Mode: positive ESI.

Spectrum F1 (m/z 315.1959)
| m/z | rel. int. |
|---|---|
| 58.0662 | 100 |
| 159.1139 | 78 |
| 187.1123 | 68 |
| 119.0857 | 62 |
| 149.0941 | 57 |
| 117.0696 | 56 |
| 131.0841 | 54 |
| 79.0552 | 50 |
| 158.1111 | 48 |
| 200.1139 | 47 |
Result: Fragments with one fitting formula: 119.0857 C9H11+, 117.0696 C9H9+. Formula: undetermined. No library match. Retention 3.3 min.

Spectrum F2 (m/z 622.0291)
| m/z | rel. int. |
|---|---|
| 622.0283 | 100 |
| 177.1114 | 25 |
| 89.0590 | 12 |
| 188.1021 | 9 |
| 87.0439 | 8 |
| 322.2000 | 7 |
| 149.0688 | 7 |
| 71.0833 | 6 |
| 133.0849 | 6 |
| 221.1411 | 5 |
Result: Fragments with one fitting formula: 89.0590 C4H9O2+, 87.0439 C4H7O2+. Formula: undetermined. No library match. Retention 3.3 min.

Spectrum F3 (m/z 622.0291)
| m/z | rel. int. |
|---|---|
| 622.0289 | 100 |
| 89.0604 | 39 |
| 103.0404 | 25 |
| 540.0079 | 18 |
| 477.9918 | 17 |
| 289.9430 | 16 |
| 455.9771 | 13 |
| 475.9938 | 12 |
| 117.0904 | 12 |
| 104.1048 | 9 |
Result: Fragments with one fitting formula: 89.0604 C4H9O2+. Formula: undetermined. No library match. Retention 3.4 min.

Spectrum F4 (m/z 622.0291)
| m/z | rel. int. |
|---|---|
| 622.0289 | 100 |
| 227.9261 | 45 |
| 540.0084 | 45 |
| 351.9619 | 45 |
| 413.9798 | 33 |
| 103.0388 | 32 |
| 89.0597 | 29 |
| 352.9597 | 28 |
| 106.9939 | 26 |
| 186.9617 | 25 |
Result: Fragments with one fitting formula: 103.0388 C4H7O3+, 89.0597 C4H9O2+. Formula: undetermined. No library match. Retention 3.3 min.

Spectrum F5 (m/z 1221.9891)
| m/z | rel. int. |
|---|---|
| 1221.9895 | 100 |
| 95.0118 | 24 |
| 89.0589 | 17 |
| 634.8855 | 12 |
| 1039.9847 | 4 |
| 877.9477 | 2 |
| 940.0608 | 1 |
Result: Fragments with one fitting formula: 95.0118 C5H3O2+, 89.0589 C4H9O2+. Formula: undetermined. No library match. Retention 3.3 min.

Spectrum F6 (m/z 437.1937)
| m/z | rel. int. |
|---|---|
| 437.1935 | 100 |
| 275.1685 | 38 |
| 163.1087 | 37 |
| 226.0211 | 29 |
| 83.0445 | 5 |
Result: Tentative composition C24H30NaO6+. This scan alone may not settle the call. Retention 3.3 min.

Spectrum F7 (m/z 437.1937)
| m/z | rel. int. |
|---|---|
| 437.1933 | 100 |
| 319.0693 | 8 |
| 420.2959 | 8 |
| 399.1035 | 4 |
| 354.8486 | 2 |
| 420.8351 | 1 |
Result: Tentative composition C24H30NaO6+. This scan alone may not settle the call. Retention 3.3 min.

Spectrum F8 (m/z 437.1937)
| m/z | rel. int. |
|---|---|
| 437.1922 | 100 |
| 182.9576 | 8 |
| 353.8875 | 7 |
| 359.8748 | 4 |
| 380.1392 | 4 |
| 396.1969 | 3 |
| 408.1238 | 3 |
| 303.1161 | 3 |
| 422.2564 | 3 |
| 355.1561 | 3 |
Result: Tentative composition C24H30NaO6+. This scan alone may not settle the call. Retention 3.4 min.

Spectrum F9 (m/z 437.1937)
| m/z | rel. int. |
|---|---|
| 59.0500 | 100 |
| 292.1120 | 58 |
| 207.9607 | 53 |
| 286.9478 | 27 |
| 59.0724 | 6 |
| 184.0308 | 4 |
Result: Tentative composition C24H30NaO6+. This scan alone may not settle the call. Much of the strong signal is not assigned to this ion. Retention 3.4 min.

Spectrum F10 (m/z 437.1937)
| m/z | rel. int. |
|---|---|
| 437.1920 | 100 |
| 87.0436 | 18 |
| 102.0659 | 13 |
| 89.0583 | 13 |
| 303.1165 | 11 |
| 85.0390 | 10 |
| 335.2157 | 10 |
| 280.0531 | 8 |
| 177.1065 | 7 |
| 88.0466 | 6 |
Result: Tentative composition C24H30NaO6+. This scan alone may not settle the call. Retention 3.2 min.

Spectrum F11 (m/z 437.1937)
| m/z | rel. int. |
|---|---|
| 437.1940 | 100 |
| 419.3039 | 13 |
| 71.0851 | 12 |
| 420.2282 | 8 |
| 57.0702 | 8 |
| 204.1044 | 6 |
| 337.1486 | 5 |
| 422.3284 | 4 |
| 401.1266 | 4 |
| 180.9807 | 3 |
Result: Tentative composition C24H30NaO6+. This scan alone may not settle the call. Retention 3.2 min.

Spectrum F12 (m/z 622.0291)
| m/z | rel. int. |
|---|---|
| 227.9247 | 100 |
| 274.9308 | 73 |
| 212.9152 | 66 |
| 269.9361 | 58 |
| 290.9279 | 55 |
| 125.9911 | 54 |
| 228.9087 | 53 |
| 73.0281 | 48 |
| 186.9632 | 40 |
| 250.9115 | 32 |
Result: Fragments with one fitting formula: 73.0281 C3H5O2+. Formula: undetermined. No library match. Retention 3.4 min.

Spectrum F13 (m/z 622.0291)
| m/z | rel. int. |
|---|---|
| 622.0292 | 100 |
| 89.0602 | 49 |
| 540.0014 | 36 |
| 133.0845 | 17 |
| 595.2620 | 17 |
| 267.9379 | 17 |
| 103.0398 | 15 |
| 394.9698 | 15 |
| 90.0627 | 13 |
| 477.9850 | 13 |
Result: Fragments with one fitting formula: 89.0602 C4H9O2+. Formula: undetermined. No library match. Retention 3.4 min.

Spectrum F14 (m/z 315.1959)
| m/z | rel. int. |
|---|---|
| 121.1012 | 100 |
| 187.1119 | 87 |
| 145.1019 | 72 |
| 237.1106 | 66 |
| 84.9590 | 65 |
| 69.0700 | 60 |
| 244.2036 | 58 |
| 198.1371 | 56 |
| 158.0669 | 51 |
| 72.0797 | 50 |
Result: Fragments with one fitting formula: 145.1019 C11H13+, 121.1012 C9H13+, 69.0700 C5H9+. Formula: undetermined. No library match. Retention 3.3 min.

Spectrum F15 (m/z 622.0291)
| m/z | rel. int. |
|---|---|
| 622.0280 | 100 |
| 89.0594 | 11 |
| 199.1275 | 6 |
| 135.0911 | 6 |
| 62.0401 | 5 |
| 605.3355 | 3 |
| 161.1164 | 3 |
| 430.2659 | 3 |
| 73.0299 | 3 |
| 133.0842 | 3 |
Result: Fragments with one fitting formula: 135.0911 C8H11N2+, 89.0594 C4H9O2+. Formula: undetermined. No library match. Retention 3.3 min.

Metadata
Mass spectrometer: 6545 Q-TOF LC/MS
Run type: blank
Method: Agilent 6545 Q-TOF LC/MS
Title: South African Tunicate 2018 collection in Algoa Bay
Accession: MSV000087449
